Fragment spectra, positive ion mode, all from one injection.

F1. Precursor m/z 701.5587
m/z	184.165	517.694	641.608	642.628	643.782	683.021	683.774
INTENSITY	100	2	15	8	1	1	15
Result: Tentative composition C39H78N2O6P+. Much of the strong signal is not assigned to this ion. Eluted at 47.8 min.

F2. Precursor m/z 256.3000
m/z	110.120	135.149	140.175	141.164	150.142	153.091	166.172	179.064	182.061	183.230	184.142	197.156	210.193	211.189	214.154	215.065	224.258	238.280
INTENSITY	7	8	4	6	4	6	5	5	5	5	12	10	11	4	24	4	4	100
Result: Tentative composition C17H38N+. A better scan would help confirm this. Much of the strong signal is not assigned to this ion. Eluted at 30.1 min.

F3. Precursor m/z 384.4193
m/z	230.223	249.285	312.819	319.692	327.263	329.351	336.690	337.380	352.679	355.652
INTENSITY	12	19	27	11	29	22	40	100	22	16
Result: Tentative composition C25H54NO+. Much of the strong signal is not assigned to this ion. Eluted at 48.7 min.

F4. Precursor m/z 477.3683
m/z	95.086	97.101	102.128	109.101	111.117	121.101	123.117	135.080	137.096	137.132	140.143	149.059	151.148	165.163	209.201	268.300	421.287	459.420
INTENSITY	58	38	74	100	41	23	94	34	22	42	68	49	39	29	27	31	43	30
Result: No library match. Tentative formulas, best first: C28H49N2O4+ (91% of fragment height). Small ions: 165.163 C12H21+, 151.148 C11H19+, 140.143 C9H18N+, 137.132 C10H17+, 123.117 C9H15+, 121.101 C9H13+, 111.117 C8H15+, 109.101 C8H13+, 102.128 C6H16N+, 97.101 C7H13+, 95.086 C7H11+. Eluted at 39.3 min.

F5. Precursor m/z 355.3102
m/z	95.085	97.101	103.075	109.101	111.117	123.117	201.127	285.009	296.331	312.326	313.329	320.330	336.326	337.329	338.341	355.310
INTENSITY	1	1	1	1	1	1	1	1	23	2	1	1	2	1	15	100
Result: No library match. No formula scored well. Small ions: 97.101 C7H13+, 95.085 C7H11+. Eluted at 32.4 min.

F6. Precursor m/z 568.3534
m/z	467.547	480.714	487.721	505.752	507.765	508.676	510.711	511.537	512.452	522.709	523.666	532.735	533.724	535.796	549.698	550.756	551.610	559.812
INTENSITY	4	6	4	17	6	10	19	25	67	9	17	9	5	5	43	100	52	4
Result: Tentative composition C34H51NO4P+. This ion alone may not settle the call. Eluted at 48.5 min.

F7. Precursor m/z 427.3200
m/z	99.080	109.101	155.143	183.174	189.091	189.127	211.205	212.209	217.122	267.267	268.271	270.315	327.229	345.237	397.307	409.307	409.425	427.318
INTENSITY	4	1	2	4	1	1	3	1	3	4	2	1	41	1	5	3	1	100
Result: Tentative composition C28H43O3+. The call may need more than this one scan. Eluted at 37.4 min.

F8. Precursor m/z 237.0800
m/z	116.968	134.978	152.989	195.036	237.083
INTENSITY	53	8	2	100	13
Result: Probably not a sample metabolite as such: calcium adduct ion, CaC8H21O3S+. Estimated probability 0.93. Eluted at 55.3 min.

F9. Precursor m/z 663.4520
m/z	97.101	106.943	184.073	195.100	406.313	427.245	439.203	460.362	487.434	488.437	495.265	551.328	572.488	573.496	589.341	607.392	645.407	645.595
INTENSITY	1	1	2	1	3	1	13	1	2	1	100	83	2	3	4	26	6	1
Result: [M+H]+ of C42H63O4P, probably Tris(2,4-di-tert-butylphenyl)phosphate, CC(C)(C)c1ccc(OP(=O)(Oc2ccc(C(C)(C)C)cc2C(C)(C)C)Oc2ccc(C(C)(C)C)cc2C(C)(C)C)c(C(C)(C)C)c1. Likely class: Organic phosphoric acids and derivatives. Estimated probability 0.79. Eluted at 37.9 min.
Possible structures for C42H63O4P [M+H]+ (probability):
- 0.79 Tris(2,4-di-tert-butylphenyl)phosphate, CC(C)(C)c1ccc(OP(=O)(Oc2ccc(C(C)(C)C)cc2C(C)(C)C)Oc2ccc(C(C)(C)C)cc2C(C)(C)C)c(C(C)(C)C)c1
- 0.04 tris(3,5-ditert-butylphenyl) phosphate, CC(C)(C)c1cc(OP(=O)(Oc2cc(C(C)(C)C)cc(C(C)(C)C)c2)Oc2cc(C(C)(C)C)cc(C(C)(C)C)c2)cc(C(C)(C)C)c1
- 0.17 other
Peak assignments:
- m/z 439.203 C26H32O4P+
- m/z 495.265 C30H40O4P+
- m/z 551.328 C34H48O4P+
- m/z 607.392 C38H56O4P+

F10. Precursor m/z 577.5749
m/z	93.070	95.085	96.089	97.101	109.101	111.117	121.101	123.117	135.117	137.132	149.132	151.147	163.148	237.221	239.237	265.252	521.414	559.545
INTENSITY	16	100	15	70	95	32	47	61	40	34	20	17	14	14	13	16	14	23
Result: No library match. No formula scored well. Small ions: 163.148 C12H19+, 151.147 C11H19+, 149.132 C11H17+, 137.132 C10H17+, 135.117 C10H15+, 123.117 C9H15+, 121.101 C9H13+, 111.117 C8H15+, 109.101 C8H13+, 97.101 C7H13+, 95.085 C7H11+, 93.070 C7H9+. Eluted at 55.1 min.

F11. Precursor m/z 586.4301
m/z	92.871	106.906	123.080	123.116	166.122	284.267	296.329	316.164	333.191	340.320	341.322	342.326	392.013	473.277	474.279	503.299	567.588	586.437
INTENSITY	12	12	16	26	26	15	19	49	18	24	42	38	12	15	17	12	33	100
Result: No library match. No formula scored well. Small ions: 123.116 C9H15+. Eluted at 45.1 min.

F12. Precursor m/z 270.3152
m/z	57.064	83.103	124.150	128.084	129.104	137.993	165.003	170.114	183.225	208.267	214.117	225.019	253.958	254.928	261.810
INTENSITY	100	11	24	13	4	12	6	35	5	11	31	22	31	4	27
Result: The ion is C18H40N+. Much of the strong signal is not assigned to this ion. Eluted at 32.3 min.

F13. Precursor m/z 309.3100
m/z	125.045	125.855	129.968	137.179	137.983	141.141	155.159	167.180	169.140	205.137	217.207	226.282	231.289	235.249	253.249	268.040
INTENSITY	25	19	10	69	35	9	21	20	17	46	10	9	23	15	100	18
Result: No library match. No formula scored well. Precursor loses C4H8 to 253.249. Eluted at 34.2 min.

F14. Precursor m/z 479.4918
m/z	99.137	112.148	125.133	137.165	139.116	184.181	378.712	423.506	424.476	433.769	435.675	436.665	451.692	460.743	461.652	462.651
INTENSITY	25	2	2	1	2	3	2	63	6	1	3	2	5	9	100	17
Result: The ion is C31H63N2O+. A better scan would help confirm this. Much of the strong signal is not assigned to this ion. Eluted at 51.8 min.

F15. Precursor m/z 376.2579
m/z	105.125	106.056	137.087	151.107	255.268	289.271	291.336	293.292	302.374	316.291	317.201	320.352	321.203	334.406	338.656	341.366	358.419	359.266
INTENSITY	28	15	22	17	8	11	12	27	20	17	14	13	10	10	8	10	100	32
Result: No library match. No formula scored well. Small ions: 151.107 C5H15N2O3+. Eluted at 40.1 min.

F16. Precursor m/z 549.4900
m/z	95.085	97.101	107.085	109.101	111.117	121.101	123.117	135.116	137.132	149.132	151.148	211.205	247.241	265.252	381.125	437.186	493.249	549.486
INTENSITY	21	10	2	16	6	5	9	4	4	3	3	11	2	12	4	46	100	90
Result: Tentative composition C35H65O4+. Eluted at 44.5 min.

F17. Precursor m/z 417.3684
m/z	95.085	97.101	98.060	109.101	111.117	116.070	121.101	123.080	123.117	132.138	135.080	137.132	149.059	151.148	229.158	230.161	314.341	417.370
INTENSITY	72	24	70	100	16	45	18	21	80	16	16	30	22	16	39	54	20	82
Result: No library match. Tentative formulas, best first: C23H49N2O4+ (97% of fragment height). Small ions: 151.148 C11H19+, 137.132 C10H17+, 132.138 C7H18NO+, 123.117 C9H15+, 121.101 C9H13+, 116.070 C5H10NO2+, 111.117 C8H15+, 109.101 C8H13+, 97.101 C7H13+, 95.085 C7H11+. Eluted at 48.8 min.

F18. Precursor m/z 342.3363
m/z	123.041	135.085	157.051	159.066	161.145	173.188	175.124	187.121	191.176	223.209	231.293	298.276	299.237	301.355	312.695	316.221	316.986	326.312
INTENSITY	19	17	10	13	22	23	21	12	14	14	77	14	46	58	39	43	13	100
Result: Tentative composition C21H44NO2+. A better scan would help confirm this. Much of the strong signal is not assigned to this ion. Eluted at 32.7 min.

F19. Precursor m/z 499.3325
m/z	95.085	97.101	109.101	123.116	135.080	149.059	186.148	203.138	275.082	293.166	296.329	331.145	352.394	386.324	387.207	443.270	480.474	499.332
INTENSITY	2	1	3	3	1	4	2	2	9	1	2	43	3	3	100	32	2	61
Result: Tentative composition C31H48O3P+. Likely class: Benzene and substituted derivatives. Estimated probability 0.59. Eluted at 44.3 min.
Peak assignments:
- m/z 275.082 C15H16O3P+
- m/z 331.145 C19H24O3P+
- m/z 387.207 C23H32O3P+
- m/z 443.270 C27H40O3P+
- m/z 499.332 precursor

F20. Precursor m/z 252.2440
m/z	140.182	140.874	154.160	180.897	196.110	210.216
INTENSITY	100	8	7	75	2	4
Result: The ion is C15H30N3+. A better scan would help confirm this. Much of the strong signal is not assigned to this ion. Eluted at 53.7 min.

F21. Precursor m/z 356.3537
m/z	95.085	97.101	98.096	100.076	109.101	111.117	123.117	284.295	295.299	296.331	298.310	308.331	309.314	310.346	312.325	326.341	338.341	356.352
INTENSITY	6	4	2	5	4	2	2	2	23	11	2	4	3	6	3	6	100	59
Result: Tentative composition C22H46NO2+. A better scan would help confirm this. Estimated probability 0.73. Eluted at 31.9 min.
Peak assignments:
- m/z 95.085 C7H11+
- m/z 97.101 C7H13+
- m/z 100.076 C5H10NO+
- m/z 295.299 C20H39O+
- m/z 296.331 C20H42N+
- m/z 308.331 C21H42N+
- m/z 310.346 C21H44N+
- m/z 326.341 C21H44NO+
- m/z 338.341 C22H44NO+
- m/z 356.352 precursor

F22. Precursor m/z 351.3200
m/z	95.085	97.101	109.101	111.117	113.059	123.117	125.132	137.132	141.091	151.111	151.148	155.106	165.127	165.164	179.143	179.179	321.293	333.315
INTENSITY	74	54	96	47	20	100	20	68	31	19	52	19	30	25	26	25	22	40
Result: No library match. No formula scored well. Small ions: 151.148 C11H19+, 137.132 C10H17+, 125.132 C9H17+, 123.117 C9H15+, 111.117 C8H15+, 109.101 C8H13+, 97.101 C7H13+, 95.085 C7H11+. Eluted at 34.5 min.

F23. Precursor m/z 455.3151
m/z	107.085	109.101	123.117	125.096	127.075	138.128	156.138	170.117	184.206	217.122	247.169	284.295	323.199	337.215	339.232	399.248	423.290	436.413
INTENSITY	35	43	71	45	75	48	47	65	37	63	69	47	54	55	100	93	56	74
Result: Tentative composition C29H43O4+. Estimated probability 0.86. Eluted at 33.5 min.
Peak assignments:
- m/z 107.085 C8H11+
- m/z 109.101 C8H13+
- m/z 123.117 C9H15+
- m/z 125.096 C8H13O+
- m/z 127.075 C7H11O2+
- m/z 217.122 C14H17O2+
- m/z 247.169 C16H23O2+
- m/z 323.199 C22H27O2+
- m/z 337.215 C23H29O2+
- m/z 339.232 C23H31O2+
- m/z 423.290 C28H39O3+

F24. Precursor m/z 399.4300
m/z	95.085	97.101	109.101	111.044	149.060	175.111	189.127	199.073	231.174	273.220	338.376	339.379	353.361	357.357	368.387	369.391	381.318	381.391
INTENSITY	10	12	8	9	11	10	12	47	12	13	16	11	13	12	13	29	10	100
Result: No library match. No formula scored well. Precursor loses CH5N to 368.387. Small ions: 109.101 C8H13+, 97.101 C7H13+, 95.085 C7H11+. Eluted at 40.5 min.

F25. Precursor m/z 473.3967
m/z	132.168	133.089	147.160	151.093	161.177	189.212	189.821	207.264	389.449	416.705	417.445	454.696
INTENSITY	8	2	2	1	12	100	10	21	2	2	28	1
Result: Tentative composition C29H54NaO3+. This ion alone may not settle the call. Much of the strong signal is not assigned to this ion. Eluted at 52.2 min.

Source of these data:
Organism: Homo sapiens
Instrument: LTQ Orbitrap Velos
Sample: time: 48 h; method: lipidomics LC-MS/MS positive mode, HSS T3 column, LTQ Orbitrap Velos; material: primary human airway epithelial cells; treatment: icMERS-CoV infection
Project: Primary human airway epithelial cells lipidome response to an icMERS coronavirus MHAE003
